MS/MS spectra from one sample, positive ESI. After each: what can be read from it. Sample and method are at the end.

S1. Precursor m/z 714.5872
551.5037  100% [C35H67O4+], 441.3209  81%, 185.0809  65% [C9H13O4+], 111.0443  37% [C6H7O2+], 95.0860  24% [C7H11+], 313.2737  24% [C19H37O3+], 109.1014  22% [C8H13+], 81.0705  17% [C6H9+], 101.0603  17% [C5H9O2+], 129.0546  16% [C6H9O3+], 85.1019  15% [C6H13+], 97.1017  13% [C7H13+], 83.0860  13% [C6H11+], 128.1185  8%, 123.1171  8% [C9H15+], 239.2369  7% [C16H31O+], 147.0652  7% [C6H11O4+], 537.4826  6%, 413.2923  5% [C23H41O6+], 427.3013  5%, 83.0496  5% [C5H7O+], 469.3488  4%, 85.0764  4%, 128.0821  4%, 137.1328  4%, 162.8312  4%, 111.0921  4%, 111.1173  3%
Interpretation: Ion formula probably C41H80NO8+. tR 461 s.

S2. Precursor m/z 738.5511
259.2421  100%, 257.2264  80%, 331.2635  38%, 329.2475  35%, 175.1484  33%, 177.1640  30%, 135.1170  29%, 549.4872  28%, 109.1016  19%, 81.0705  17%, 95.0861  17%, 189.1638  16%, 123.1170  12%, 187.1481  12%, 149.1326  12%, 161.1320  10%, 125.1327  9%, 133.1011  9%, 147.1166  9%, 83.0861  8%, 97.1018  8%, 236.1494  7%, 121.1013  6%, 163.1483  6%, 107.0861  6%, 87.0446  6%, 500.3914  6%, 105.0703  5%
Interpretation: Candidate ion formulas, none certain: C42H76NO9+ (88% of fragment height). Top candidate: [M+H]+ of C42H75NO9. Under C42H76NO9+: fragment formulas: 331.2635 C22H35O2+, 329.2475 C22H33O2+, 259.2421 C19H31+, 257.2264 C19H29+, 236.1494 C10H22NO5+, 189.1638 C14H21+, 187.1481 C14H19+, 177.1640 C13H21+, 175.1484 C13H19+, 163.1483 C12H19+, 149.1326 C11H17+, 147.1166 C11H15+, 135.1170 C10H15+, 133.1011 C10H13+, 125.1327 C9H17+, 123.1170 C9H15+, 121.1013 C9H13+, 109.1016 C8H13+, 107.0861 C8H11+, 105.0703 C8H9+, 97.1018 C7H13+, 95.0861 C7H11+, 87.0446 C4H7O2+, 83.0861 C6H11+, 81.0705 C6H9+. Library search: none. tR 464 s.

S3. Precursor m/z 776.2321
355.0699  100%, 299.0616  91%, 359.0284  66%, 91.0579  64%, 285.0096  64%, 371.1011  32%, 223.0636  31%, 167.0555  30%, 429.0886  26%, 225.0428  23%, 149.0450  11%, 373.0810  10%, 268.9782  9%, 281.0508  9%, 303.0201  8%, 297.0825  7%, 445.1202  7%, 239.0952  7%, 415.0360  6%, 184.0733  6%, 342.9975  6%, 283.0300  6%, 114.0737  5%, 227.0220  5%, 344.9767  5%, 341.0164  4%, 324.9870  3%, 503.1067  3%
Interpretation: Reads as siloxane background ion. Confidence 0.95. tR 465 s.

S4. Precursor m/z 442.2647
185.1538  100% [C11H21O2+], 155.1431  97% [C10H19O+], 103.0394  79% [C4H7O3+], 123.1171  25% [C9H15+], 173.1536  20% [C10H21O2+], 215.1644  19% [C12H23O3+], 203.1644  17% [C11H23O3+], 83.0862  10% [C6H11+], 99.0812  9% [C6H11O+], 81.0709  7% [C6H9+], 153.1279  6% [C10H17O+], 111.1180  5% [C8H15+], 125.1330  5% [C9H17+], 183.1383  4% [C11H19O2+], 233.1755  4%, 85.0661  3%, 113.0970  3%, 357.9755  3%, 115.1122  3%, 334.6984  3%, 235.9719  2%, 108.9140  2%, 99.0447  2%
Interpretation: Likely formula C19H36O10 ([M+NH4]+, ion C19H40NO10+). Confidence 0.86. tR 469 s.

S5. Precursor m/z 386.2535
207.1016  100% [C12H15O3+], 177.1274  45% [C12H17O+ from *Cc1cc(C)c(O)c(C(C)(C)C)c1], 87.0446  33% [C4H7O2+], 121.0650  26% [C8H9O+], 313.1644  21%, 263.1642  21%, 163.0754  10% [C10H11O2+], 133.0861  5% [C6H13O3+ from *CCOCCOCCO], 89.0603  3%, 219.1386  2%
Interpretation: Likely Cc1cc(CCC(=O)OCCOCCOCCO)cc(C(C)(C)C)c1O (C20H32O6, [M+NH4]+). Confidence 0.80. tR 470 s.
Possible structures for C20H32O6 [M+NH4]+ (probability): Cc1cc(CCC(=O)OCCOCCOCCO)cc(C(C)(C)C)c1O (0.80); none of these (0.20)

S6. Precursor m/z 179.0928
137.0822  100% [C6H9N4+ loss of C2H2O], 179.0930  25% [C8H11N4O+ precursor], 95.0609  23% [C5H7N2+ loss of C3H4N2O], 138.1026  14%, 162.1025  10%, 136.0870  9% [C7H10N3+ loss of HNCO], 97.0765  7% [C5H9N2+ loss of C3H2N2O], 110.0717  6% [C5H8N3+ loss of C3H3NO], 120.0560  6% [C6H6N3+ loss of C2H5NO], 161.0825  5% [C8H9N4+ loss of H2O], 121.0763  4% [C7H9N2+ loss of CH2N2O], 155.9745  4%, 96.0561  4% [C4H6N3+ loss of C4H5NO], 122.0715  4% [C6H8N3+ loss of C2H3NO], 111.0920  4% [C6H11N2+ loss of C2N2O], 138.0668  4%, 124.0871  4%, 81.0453  3%, 97.0401  3%, 109.0763  3%, 152.1181  2%, 83.0610  2%, 112.0874  2%, 139.1105  2%
Interpretation: Likely formula C8H10N4O ([M+H]+, ion C8H11N4O+). Confidence 0.81. tR 471 s.

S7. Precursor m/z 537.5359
282.2791  100% [C18H36NO+], 281.2951  32% [C18H37N2+], 254.2477  30%, 310.3103  28%, 299.3056  21%, 537.5341  13% [C34H69N2O2+ precursor], 253.2639  9% [C16H33N2+], 309.3263  9%, 271.2743  7%, 327.3370  6% [C20H43N2O+]
Interpretation: Likely formula C34H68N2O2 ([M+H]+, ion C34H69N2O2+). Likely class: Fatty Acyls. Confidence 0.99. tR 480 s.
Possible structures for C34H68N2O2 [M+H]+ (probability): N-[2-(hexadecanoylamino)ethyl]hexadecanamide, CCCCCCCCCCCCCCCC(=O)NCCNC(=O)CCCCCCCCCCCCCCC (0.30); CCCCCCCCCCCCCCCCCC(=O)NCCNC(=O)CCCCCCCCCCCCC (in silico) (0.04); none of these (0.66)

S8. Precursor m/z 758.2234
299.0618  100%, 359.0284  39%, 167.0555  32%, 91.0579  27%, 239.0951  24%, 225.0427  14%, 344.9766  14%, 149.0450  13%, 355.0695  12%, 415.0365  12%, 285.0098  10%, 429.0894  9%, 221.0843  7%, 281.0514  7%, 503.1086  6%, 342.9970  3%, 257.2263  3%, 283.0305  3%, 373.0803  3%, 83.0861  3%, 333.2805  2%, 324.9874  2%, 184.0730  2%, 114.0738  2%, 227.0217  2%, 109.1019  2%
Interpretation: Reads as siloxane background ion. Confidence 0.95. tR 481 s.

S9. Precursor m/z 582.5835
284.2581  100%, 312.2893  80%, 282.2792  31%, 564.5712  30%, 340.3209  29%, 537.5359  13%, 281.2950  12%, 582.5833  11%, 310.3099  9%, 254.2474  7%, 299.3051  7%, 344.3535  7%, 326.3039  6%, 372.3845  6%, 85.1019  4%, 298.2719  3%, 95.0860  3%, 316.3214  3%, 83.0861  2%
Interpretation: The ion is C37H76NO3+. tR 481 s.

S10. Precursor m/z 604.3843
177.1272  100% [C12H17O+ from *Cc1cc(C)c(O)c(C(C)(C)C)c1], 263.1639  65%, 207.1014  60% [C12H15O3+], 87.0445  34% [C4H7O2+], 121.0649  15% [C8H9O+], 163.0752  12% [C10H11O2+], 219.1378  7% [C14H19O2+ from *C(=O)CCc1cc(C)c(O)c(C(C)(C)C)c1], 475.2320  3%
Interpretation: Likely Cc1cc(CCC(=O)OCCOCCOCCOC(=O)CCc2cc(C)c(O)c(C(C)(C)C)c2)cc(C(C)(C)C)c1O (C34H50O8, [M+NH4]+). Likely class: Benzene and substituted derivatives. Confidence 0.85. tR 481 s.
Possible structures for C34H50O8 [M+NH4]+ (probability): Cc1cc(CCC(=O)OCCOCCOCCOC(=O)CCc2cc(C)c(O)c(C(C)(C)C)c2)cc(C(C)(C)C)c1O (0.85); none of these (0.15)

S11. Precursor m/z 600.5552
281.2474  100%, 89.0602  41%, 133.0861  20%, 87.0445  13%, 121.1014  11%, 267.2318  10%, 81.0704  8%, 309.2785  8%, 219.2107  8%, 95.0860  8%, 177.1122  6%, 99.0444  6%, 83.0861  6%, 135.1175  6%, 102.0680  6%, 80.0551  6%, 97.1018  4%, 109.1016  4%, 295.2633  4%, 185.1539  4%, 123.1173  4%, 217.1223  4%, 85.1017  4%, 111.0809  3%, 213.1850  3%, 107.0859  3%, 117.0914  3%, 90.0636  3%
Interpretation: Small ions: 135.1175 C10H15+, 121.1014 C9H13+, 99.0444 C5H7O2+, 95.0860 C7H11+, 89.0602 C4H9O2+, 87.0445 C4H7O2+, 83.0861 C6H11+, 81.0704 C6H9+. Commonly read as 89.0602 (polyethylene glycol unit), though other structures fit. No formula scored well. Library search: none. tR 483 s.

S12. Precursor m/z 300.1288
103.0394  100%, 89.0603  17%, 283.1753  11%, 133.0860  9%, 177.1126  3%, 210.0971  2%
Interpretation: Candidate ion formulas, none certain: C10H22NO9+ (81% of fragment height). Under C10H22NO9+: peaks explained: 133.0860 C6H13O3+, 103.0394 C4H7O3+, 89.0603 C4H9O2+. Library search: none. tR 483 s.

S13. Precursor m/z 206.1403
165.1135  100% [C8H13N4+ loss of C2H3N], 113.9640  76%, 124.0871  66% [C6H10N3+ loss of C4H6N2], 148.0869  58% [C8H10N3+ loss of C2H6N2], 83.0610  40% [C4H7N2+], 206.1394  30% [C10H16N5+ precursor], 114.9660  28%, 131.9744  28%, 107.0607  22% [C6H7N2+ loss of C4H9N3], 132.9760  14%, 189.1143  12% [C10H13N4+ loss of NH3], 189.0912  10%, 123.0445  9%, 155.9928  8%, 154.9904  7%, 165.0908  5%, 149.0596  5%, 116.1071  4%, 147.0805  4%, 163.0979  4%, 134.1172  3%, 149.0827  3%, 97.0768  3%, 153.9594  2%, 90.9481  2%, 164.1067  2%, 161.0955  2%
Interpretation: The ion is C10H16N5+. This scan alone may not settle the call. Confidence 0.98. tR 485 s.

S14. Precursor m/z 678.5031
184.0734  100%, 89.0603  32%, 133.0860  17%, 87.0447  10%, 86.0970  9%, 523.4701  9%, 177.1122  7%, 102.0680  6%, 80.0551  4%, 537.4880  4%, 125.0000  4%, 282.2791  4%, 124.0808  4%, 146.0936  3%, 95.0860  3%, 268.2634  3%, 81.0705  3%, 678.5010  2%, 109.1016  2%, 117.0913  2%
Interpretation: Small ions: 89.0603 C4H9O2+, 87.0447 C4H7O2+, 86.0970 C5H12N+. Commonly read as 89.0603 (polyethylene glycol unit), though other structures fit. No formula scored well. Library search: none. tR 485 s.

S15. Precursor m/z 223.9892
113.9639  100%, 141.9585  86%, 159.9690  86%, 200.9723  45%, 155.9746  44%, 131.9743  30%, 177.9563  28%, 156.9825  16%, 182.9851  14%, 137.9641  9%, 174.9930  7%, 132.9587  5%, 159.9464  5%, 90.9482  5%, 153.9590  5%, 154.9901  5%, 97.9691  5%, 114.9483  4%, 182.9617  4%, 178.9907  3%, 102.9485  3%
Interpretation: Reads as inorganic or metal-containing ion. Confidence 0.80. tR 486 s.
